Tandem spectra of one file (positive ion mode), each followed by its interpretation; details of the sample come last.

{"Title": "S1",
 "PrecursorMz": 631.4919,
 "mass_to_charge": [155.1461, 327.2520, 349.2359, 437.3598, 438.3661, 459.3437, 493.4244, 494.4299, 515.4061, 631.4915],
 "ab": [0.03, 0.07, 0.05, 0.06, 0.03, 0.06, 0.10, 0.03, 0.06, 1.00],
 "annotation": ["", "C17H36NaO4+", "C19H34NaO4+", "C25H50NaO4+", "", "", "", "", "", "precursor"]}
Result: Ion formula probably C37H68NaO6+. Eluted at 746 s.

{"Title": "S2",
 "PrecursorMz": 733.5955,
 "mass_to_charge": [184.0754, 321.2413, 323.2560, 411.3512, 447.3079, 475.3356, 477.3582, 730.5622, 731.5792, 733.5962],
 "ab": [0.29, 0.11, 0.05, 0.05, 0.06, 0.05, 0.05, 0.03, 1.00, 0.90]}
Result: Ranked ion formulas (unconfirmed): C40H81N2O9+, score 0.43. Eluted at 784 s.

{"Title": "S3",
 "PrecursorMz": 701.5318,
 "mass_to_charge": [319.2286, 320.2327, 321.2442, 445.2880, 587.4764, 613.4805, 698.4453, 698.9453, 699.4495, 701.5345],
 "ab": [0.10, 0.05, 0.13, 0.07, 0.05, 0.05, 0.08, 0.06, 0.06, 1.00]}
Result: Ion formula probably C41H74NaO7+. A better scan would help confirm this. Eluted at 724 s.

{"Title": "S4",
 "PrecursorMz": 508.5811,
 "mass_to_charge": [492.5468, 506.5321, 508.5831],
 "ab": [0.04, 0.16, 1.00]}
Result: Ion formula probably C35H74N+. A better scan would help confirm this. Eluted at 748 s.

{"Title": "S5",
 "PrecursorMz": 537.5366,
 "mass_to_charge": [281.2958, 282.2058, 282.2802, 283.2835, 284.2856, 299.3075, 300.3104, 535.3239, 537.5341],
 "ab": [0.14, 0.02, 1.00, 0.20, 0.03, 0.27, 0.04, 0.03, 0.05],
 "annotation": ["C18H37N2+", "", "C18H36NO+", "", "", "C18H39N2O+", "", "", "precursor"]}
Result: Tentatively N-[2-(hexadecanoylamino)ethyl]hexadecanamide, CCCCCCCCCCCCCCCC(=O)NCCNC(=O)CCCCCCCCCCCCCCC or a related isomer (C34H68N2O2, [M+H]+). Likely class: Fatty Acyls. (p = 0.68). Eluted at 720 s.
Candidates for C34H68N2O2 [M+H]+, with the chance of each: N-[2-(hexadecanoylamino)ethyl]hexadecanamide, CCCCCCCCCCCCCCCC(=O)NCCNC(=O)CCCCCCCCCCCCCCC (0.68); other (0.32)

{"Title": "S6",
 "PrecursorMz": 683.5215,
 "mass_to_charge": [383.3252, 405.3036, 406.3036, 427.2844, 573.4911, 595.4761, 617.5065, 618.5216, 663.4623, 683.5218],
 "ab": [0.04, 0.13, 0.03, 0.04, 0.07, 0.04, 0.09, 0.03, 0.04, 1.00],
 "annotation": ["", "C25H41O4+", "", "C25H40NaO4+", "", "C39H63O4+ (loss of C2H9NaO2)", "", "", "", "precursor"]}
Result: Ion formula probably C41H72NaO6+. Eluted at 764 s.

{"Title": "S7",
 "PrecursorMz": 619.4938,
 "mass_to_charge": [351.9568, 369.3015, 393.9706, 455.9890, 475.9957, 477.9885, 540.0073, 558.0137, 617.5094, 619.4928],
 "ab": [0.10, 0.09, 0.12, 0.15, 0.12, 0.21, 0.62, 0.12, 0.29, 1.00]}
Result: Ion formula C36H68NaO6+; adduct and structure open. A better scan would help confirm this. Some main peaks are unassigned, so the spectrum may be mixed. Eluted at 767 s.

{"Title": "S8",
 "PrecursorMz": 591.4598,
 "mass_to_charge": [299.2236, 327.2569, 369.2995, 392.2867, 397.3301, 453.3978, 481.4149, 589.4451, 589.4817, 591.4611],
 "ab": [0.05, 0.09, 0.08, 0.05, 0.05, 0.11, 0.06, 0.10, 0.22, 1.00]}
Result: Ion formula C34H64NaO6+; adduct and structure open. A better scan would help confirm this. Eluted at 723 s.

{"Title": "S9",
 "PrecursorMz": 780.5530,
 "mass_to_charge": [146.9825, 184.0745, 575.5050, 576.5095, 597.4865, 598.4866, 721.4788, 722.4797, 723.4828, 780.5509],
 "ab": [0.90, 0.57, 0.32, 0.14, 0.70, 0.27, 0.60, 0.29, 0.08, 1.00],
 "annotation": ["C2H5NaO4P+", "", "", "", "", "", "C39H71NaO8P+ (loss of C3H9N)", "", "", "precursor"]}
Result: Tentatively the lipid PC 34:2 (C42H80NO8P, [M+Na]+). (p = 0.60). Eluted at 790 s.

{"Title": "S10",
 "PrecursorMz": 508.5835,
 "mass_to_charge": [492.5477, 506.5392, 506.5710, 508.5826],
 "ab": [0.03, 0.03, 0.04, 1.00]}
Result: Reads as inorganic or metal-containing ion. (p = 0.80). Eluted at 783 s.

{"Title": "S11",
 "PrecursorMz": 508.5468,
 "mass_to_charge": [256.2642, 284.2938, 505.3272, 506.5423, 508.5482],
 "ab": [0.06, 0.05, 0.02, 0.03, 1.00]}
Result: Ion C34H70NO+, likely [M+H]+ of C34H69NO; structure open. Eluted at 715 s.

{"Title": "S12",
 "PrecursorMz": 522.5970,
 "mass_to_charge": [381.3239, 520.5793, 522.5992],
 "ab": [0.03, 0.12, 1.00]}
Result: Ion formula C36H76N+; adduct and structure open. A better scan would help confirm this. Eluted at 736 s.

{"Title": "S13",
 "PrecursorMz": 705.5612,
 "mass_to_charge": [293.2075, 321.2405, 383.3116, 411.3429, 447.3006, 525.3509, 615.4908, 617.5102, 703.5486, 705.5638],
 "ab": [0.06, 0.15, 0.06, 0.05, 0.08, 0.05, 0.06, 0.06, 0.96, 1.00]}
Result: Ion formula probably C41H78NaO7+. A better scan would help confirm this. Eluted at 742 s.

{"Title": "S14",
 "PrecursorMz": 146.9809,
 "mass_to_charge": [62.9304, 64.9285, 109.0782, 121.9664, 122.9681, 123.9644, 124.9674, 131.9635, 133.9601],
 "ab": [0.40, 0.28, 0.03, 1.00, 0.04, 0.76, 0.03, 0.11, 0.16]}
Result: Reads as inorganic or metal-containing ion. (p = 0.80). Eluted at 789 s.

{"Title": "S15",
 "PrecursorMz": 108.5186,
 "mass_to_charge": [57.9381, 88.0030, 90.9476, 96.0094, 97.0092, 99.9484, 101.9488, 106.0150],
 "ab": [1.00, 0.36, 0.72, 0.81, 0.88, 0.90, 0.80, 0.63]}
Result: Reads as inorganic or metal-containing ion. A better scan would help confirm this. (p = 0.76). Eluted at 795 s.

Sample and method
Source given for the study: food metagenome
MS platform: maXis
Preparation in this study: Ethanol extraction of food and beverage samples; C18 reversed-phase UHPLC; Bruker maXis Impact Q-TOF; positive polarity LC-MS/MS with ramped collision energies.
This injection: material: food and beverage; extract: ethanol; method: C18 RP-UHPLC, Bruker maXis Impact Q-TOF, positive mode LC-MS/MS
Study: Global Foodomics dataset 3500
Tags: food
Repository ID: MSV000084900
